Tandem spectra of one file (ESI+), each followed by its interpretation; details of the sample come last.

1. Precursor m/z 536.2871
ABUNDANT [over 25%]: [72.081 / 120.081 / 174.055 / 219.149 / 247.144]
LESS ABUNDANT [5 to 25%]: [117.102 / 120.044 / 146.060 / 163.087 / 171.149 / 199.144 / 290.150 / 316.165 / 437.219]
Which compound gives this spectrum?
Ion C29H38N5O5+, likely [M+H]+ of C29H37N5O5; structure open. (p = 0.81). It comes off at 3.8 min.
Peak formulas, by exact mass: 72.081 = C4H10N+ | 117.102 = C5H13N2O+ | 120.044 = C7H6NO+ | 120.081 = C8H10N+ | 146.060 = C9H8NO+ | 163.087 = C9H11N2O+ | 171.149 = C9H19N2O+ | 174.055 = C10H8NO2+ | 199.144 = C10H19N2O2+ | 219.149 = C13H19N2O+ | 247.144 = C14H19N2O2+ | 290.150 = C15H20N3O3+ | 316.165 = C17H22N3O3+ | 437.219 = C24H29N4O4+

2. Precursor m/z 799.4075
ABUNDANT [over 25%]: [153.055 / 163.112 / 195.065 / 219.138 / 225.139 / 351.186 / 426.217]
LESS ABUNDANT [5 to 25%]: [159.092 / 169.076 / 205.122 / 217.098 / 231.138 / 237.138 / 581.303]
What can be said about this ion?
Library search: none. No confident formula. Fragments with one fitting formula: 163.112 C11H15O+, 159.092 C10H11N2+, 153.055 C8H9O3+. It comes off at 3.9 min.

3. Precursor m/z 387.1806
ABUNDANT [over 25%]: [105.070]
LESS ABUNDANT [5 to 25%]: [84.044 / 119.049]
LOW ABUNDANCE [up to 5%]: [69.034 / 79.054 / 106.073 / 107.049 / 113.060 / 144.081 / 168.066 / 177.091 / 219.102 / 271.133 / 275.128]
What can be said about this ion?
Tentatively Cc1ccc(C2OC3COC(c4ccc(C)cc4)OC3C(C(O)CO)O2)cc1 (C22H26O6, [M+H]+). (p = 0.57). It comes off at 3.7 min.
Peak formulas, by exact mass: 105.070 = C8H9+ | 119.049 = C8H7O+
Structure candidates for C22H26O6 [M+H]+, most likely first: Cc1ccc(C2OC3COC(c4ccc(C)cc4)OC3C(C(O)CO)O2)cc1: 0.57 | none of these: 0.43

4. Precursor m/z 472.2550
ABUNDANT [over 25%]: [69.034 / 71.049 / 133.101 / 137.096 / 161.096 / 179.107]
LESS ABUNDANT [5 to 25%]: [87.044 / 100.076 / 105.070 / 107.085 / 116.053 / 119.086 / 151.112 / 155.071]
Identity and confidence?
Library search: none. Ranked ion formulas (unconfirmed): C23H38NO9+ (score 0.24, explains 90%). Fragments with one fitting formula: 155.071 C8H11O3+, 151.112 C10H15O+, 137.096 C9H13O+, 133.101 C10H13+, 119.086 C9H11+, 107.085 C8H11+, 105.070 C8H9+, 100.076 C5H10NO+, 87.044 C4H7O2+, 71.049 C4H7O+, 69.034 C4H5O+. It comes off at 3.7 min.

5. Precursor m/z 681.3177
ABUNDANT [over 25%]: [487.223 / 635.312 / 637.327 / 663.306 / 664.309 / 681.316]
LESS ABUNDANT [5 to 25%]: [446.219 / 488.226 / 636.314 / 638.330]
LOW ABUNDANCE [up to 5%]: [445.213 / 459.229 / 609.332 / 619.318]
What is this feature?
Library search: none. Ranked ion formulas (unconfirmed): C37H46FN2O9+ (score 0.50, explains 82%); C39H48F2O6P+ (score 0.50, explains 86%). Neutral losses: H2O to 663.306, CO2 to 637.327, CH2O2 to 635.312. It comes off at 3.9 min.

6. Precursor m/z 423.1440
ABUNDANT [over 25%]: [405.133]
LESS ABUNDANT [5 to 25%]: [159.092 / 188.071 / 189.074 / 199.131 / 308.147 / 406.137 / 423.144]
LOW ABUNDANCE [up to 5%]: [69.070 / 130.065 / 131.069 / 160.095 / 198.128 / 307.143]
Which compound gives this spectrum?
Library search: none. Ranked ion formulas (unconfirmed): C17H23N6O5S+ (score 0.28, explains 89%). Neutral losses: H2O to 405.133. Fragments with one fitting formula: 159.092 C10H11N2+. It comes off at 3.5 min.

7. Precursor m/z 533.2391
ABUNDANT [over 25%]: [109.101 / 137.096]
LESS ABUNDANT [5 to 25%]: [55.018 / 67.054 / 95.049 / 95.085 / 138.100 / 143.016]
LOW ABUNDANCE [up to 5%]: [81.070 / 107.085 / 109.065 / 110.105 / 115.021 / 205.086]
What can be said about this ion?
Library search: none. Ranked ion formulas (unconfirmed): C29H41O5S2+ (score 0.48, explains 93%); C25H41O10S+ (score 0.15, explains 93%). Fragments with one fitting formula: 137.096 C9H13O+, 109.101 C8H13+, 95.085 C7H11+, 95.049 C6H7O+, 67.054 C5H7+, 55.018 C3H3O+. It comes off at 3.6 min.

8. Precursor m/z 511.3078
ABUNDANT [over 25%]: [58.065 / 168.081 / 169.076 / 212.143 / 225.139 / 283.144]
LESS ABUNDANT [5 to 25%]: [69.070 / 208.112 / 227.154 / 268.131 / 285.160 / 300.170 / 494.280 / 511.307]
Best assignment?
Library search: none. Ranked ion formulas (unconfirmed): C32H39N4O2+ (score 0.13, explains 95%). Fragments with one fitting formula: 69.070 C5H9+, 58.065 C3H8N+. It comes off at 3.6 min.

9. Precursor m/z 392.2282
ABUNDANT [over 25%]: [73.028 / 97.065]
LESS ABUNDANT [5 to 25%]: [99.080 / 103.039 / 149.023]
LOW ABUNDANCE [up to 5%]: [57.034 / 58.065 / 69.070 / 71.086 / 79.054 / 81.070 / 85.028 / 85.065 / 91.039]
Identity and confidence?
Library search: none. Ranked ion formulas (unconfirmed): C18H34NO8+ (score 0.84, explains 97%). If right, neutral C18H30O8, [M+NH4]+. If C18H34NO8+: fragments: 149.023 C8H5O3+, 103.039 C4H7O3+, 99.080 C6H11O+, 97.065 C6H9O+, 73.028 C3H5O2+. It comes off at 3.8 min.

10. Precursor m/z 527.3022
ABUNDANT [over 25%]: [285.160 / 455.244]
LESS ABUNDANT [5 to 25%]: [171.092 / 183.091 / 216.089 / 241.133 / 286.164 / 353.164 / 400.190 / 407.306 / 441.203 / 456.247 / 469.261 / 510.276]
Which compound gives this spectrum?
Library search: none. Ranked ion formulas (unconfirmed): C32H39N4O3+ (score 0.32, explains 87%). Neutral losses: NH3 to 510.276. Fragments with one fitting formula: 171.092 C11H11N2+. It comes off at 4.1 min.

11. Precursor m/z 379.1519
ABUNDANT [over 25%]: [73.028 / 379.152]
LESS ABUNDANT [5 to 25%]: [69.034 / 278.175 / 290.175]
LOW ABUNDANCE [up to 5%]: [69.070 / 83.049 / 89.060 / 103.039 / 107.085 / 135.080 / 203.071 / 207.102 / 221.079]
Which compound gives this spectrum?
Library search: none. No confident formula. Fragments with one fitting formula: 73.028 C3H5O2+, 69.034 C4H5O+. It comes off at 4.1 min.

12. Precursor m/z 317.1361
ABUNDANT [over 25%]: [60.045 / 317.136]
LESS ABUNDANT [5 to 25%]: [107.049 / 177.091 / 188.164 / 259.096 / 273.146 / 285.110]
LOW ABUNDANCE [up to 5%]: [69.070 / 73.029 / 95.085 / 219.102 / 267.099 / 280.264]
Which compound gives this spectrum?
Ion C16H22NaO5+, likely [M+Na]+ of C16H22O5; structure open. This ion alone may not settle the call. (p = 0.87). It comes off at 3.8 min.
Peak formulas, by exact mass: 69.070 = C5H9+ | 73.029 = C3H5O2+ | 95.085 = C7H11+ | 107.049 = C7H7O+ | 177.091 = C11H13O2+ | 219.102 = C13H15O3+ | 273.146 = C15H22NaO3+ | 285.110 = C15H18NaO4+ | 317.136 = C16H22NaO5+ precursor

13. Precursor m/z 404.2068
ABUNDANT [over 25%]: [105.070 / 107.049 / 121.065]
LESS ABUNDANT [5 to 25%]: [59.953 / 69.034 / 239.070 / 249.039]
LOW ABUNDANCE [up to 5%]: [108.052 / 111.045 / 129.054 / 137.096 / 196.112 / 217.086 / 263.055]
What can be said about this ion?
Best ion formula, uncertain: C22H30NO6+. (p = 0.57). It comes off at 3.6 min.
Peak formulas, by exact mass: 69.034 = C4H5O+ | 105.070 = C8H9+ | 107.049 = C7H7O+ | 121.065 = C8H9O+ | 129.054 = C6H9O3+ | 217.086 = C13H13O3+ | 249.039 = C12H9O6+

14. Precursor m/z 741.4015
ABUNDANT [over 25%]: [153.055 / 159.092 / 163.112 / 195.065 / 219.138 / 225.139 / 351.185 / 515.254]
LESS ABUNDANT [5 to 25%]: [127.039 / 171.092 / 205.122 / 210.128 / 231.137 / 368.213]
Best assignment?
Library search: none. No confident formula. Fragments with one fitting formula: 171.092 C11H11N2+, 163.112 C11H15O+, 159.092 C10H11N2+, 153.055 C8H9O3+, 127.039 C6H7O3+. It comes off at 3.9 min.

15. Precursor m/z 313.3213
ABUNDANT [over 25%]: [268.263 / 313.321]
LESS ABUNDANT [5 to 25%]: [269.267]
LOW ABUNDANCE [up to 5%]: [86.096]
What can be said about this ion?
[M+H]+ of C19H40N2O; probably N-[3-(dimethylamino)propyl]tetradecanamide, CCCCCCCCCCCCCC(=O)NCCCN(C)C or a near isomer. Likely class: Fatty Acyls. (p = 0.81). It comes off at 4.0 min.
Peak formulas, by exact mass: 268.263 = C17H34NO+ | 313.321 = C19H41N2O+ precursor
Structure candidates for C19H40N2O [M+H]+, most likely first: N-[3-(dimethylamino)propyl]tetradecanamide, CCCCCCCCCCCCCC(=O)NCCCN(C)C: 0.81 | none of these: 0.19

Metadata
Source: Aspergillus sp.
MS platform: LTQ Orbitrap XL
Genome: JAGMTT000000000
Strain: MEXU 27854
Dataset: Acapulco Bay Aspergillus sp ACA9 for publication
Tags: Marine Fungi, Dioxomorpholines, BGC
